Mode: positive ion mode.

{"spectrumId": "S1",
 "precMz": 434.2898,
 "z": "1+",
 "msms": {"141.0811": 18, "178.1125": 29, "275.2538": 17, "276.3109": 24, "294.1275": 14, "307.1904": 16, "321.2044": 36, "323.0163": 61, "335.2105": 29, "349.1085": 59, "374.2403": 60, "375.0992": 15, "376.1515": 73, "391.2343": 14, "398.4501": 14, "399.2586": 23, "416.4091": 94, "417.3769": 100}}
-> Best ion formula, uncertain: C25H40NO5+. A better scan would help confirm this. Some main peaks are unassigned, so the spectrum may be mixed. RT 78.0 min.

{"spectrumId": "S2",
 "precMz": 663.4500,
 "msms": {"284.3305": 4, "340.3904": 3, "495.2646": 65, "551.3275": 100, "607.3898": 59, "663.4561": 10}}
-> [M+H]+ of C42H63O4P, probably Tris(2,4-di-tert-butylphenyl)phosphate, CC(C)(C)c1ccc(OP(=O)(Oc2ccc(C(C)(C)C)cc2C(C)(C)C)Oc2ccc(C(C)(C)C)cc2C(C)(C)C)c(C(C)(C)C)c1. RT 78.1 min.
Peak formulas, by exact mass: 663.4561: C42H64O4P+ (precursor) | 607.3898: C38H56O4P+ | 551.3275: C34H48O4P+ | 495.2646: C30H40O4P+
Structure candidates for C42H63O4P [M+H]+, most likely first: Tris(2,4-di-tert-butylphenyl)phosphate, CC(C)(C)c1ccc(OP(=O)(Oc2ccc(C(C)(C)C)cc2C(C)(C)C)Oc2ccc(C(C)(C)C)cc2C(C)(C)C)c(C(C)(C)C)c1 0.79 | tris(3,5-ditert-butylphenyl) phosphate, CC(C)(C)c1cc(OP(=O)(Oc2cc(C(C)(C)C)cc(C(C)(C)C)c2)Oc2cc(C(C)(C)C)cc(C(C)(C)C)c2)cc(C(C)(C)C)c1 0.04 | other 0.17

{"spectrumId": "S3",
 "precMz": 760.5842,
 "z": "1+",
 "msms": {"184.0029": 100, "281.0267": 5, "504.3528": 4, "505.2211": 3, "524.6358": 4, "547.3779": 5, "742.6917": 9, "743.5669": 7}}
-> Composition C42H83NO8P+; not identified further. RT 78.3 min.

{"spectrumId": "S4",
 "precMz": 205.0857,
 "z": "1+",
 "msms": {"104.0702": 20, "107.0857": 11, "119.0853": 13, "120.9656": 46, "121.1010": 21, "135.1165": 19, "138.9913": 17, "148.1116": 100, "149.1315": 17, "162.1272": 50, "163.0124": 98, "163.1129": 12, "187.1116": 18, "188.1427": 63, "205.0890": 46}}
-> Neutral losses: C3H2O3 to 119.0853. Low-mass fragments fit 119.0853 C9H11+, 107.0857 C8H11+. RT 78.3 min.

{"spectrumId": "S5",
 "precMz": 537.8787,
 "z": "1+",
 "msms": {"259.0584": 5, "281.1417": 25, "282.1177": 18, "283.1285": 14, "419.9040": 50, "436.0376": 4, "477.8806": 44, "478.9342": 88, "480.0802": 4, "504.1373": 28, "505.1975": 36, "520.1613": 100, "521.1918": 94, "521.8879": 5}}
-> Likely inorganic or metal-containing ion. A better scan would help confirm this. RT 78.3 min.

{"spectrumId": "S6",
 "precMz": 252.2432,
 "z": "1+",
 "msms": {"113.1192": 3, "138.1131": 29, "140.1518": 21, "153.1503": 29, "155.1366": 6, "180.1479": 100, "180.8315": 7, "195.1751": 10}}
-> Composition C15H30N3+; not identified further. A better scan would help confirm this. RT 78.3 min.

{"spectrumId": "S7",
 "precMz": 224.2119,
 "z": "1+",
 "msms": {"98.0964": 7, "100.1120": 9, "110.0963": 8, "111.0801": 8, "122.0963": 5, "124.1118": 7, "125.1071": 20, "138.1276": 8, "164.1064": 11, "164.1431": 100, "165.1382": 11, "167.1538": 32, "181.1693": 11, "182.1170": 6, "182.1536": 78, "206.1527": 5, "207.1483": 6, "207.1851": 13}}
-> Likely formula C13H25N3 ([M+H]+, ion C13H26N3+). RT 78.3 min.
Peak formulas, by exact mass: 207.1851: C13H23N2+ | 181.1693: C11H21N2+ | 167.1538: C10H19N2+ | 165.1382: C10H17N2+ | 164.1431: C11H18N+ | 138.1276: C9H16N+ | 125.1071: C7H13N2+ | 124.1118: C8H14N+ | 122.0963: C8H12N+ | 110.0963: C7H12N+ | 100.1120: C6H14N+ | 98.0964: C6H12N+
Structure candidates for C13H25N3 [M+H]+, most likely first: CC(C)C1N2CC3(C)CN1CC(C)(C2)C3N 0.11 | other 0.89

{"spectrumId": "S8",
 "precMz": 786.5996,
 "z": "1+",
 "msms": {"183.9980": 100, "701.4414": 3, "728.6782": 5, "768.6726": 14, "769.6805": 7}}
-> Best ion formula, uncertain: C44H85NO8P+. RT 78.7 min.

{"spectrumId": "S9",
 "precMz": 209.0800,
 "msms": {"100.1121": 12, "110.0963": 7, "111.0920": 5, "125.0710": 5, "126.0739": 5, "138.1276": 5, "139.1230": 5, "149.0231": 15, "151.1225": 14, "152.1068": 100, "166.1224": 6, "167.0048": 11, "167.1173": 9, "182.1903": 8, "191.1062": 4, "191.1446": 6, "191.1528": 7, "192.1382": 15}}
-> Composition C11H13O4+; not identified further. A better scan would help confirm this. RT 78.7 min.

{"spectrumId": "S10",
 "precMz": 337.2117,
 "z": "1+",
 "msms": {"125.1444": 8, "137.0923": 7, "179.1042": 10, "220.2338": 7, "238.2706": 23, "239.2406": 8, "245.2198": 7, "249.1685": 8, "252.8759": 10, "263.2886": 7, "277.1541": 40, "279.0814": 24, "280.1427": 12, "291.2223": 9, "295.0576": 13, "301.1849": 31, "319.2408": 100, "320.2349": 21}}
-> Best ion formula, uncertain: C18H29N2O4+. Some main peaks are unassigned, so the spectrum may be mixed. RT 78.7 min.

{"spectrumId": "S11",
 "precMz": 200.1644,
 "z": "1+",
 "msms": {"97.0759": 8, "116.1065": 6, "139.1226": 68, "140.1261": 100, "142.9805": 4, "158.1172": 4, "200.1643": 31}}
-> Best ion formula, uncertain: C11H22NO2+. This spectrum alone may not be enough to confirm it. RT 78.8 min.

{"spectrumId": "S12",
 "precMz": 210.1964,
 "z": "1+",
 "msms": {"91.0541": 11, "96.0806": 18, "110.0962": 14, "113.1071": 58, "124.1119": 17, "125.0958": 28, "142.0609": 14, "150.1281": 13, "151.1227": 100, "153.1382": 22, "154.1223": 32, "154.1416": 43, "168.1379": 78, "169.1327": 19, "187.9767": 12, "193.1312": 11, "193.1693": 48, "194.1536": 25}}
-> Neutral losses: NH3 to 193.1693, C3H9N to 151.1227. Low-mass fragments fit 153.1382 C9H17N2+, 151.1227 C9H15N2+, 150.1281 C10H16N+, 124.1119 C8H14N+, 113.1071 C6H13N2+, 110.0962 C7H12N+, 96.0806 C6H10N+. RT 78.9 min.

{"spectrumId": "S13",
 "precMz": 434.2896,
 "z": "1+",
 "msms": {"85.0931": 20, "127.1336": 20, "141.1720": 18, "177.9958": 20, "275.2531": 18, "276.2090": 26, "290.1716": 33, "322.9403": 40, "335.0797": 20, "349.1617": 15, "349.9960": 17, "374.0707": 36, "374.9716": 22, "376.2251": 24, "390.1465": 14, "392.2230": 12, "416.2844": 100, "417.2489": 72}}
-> Best ion formula, uncertain: C25H40NO5+. RT 79.1 min.

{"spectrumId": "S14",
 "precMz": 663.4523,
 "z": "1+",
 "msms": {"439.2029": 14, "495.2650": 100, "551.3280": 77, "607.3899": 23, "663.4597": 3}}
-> [M+H]+ of C42H63O4P, probably Tris(2,4-di-tert-butylphenyl)phosphate, CC(C)(C)c1ccc(OP(=O)(Oc2ccc(C(C)(C)C)cc2C(C)(C)C)Oc2ccc(C(C)(C)C)cc2C(C)(C)C)c(C(C)(C)C)c1. RT 79.2 min.
Peak formulas, by exact mass: 663.4597: C42H64O4P+ (precursor) | 607.3899: C38H56O4P+ | 551.3280: C34H48O4P+ | 495.2650: C30H40O4P+ | 439.2029: C26H32O4P+
Structure candidates for C42H63O4P [M+H]+, most likely first: Tris(2,4-di-tert-butylphenyl)phosphate, CC(C)(C)c1ccc(OP(=O)(Oc2ccc(C(C)(C)C)cc2C(C)(C)C)Oc2ccc(C(C)(C)C)cc2C(C)(C)C)c(C(C)(C)C)c1 0.80 | tris(3,5-ditert-butylphenyl) phosphate, CC(C)(C)c1cc(OP(=O)(Oc2cc(C(C)(C)C)cc(C(C)(C)C)c2)Oc2cc(C(C)(C)C)cc(C(C)(C)C)c2)cc(C(C)(C)C)c1 0.04 | other 0.16

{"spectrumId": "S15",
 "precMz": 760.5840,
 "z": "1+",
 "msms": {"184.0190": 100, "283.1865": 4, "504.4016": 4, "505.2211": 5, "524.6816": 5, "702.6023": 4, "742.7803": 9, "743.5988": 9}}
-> Best ion formula, uncertain: C42H83NO8P+. A better scan would help confirm this. Some main peaks are unassigned, so the spectrum may be mixed. RT 79.3 min.

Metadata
Source: Homo sapiens
Instrument: LTQ Orbitrap Velos
Method: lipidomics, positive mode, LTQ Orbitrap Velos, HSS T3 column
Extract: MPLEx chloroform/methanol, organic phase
Treatment: icMERS-CoV infection
Material: primary human airway epithelial cells
Time: 0 h
Study: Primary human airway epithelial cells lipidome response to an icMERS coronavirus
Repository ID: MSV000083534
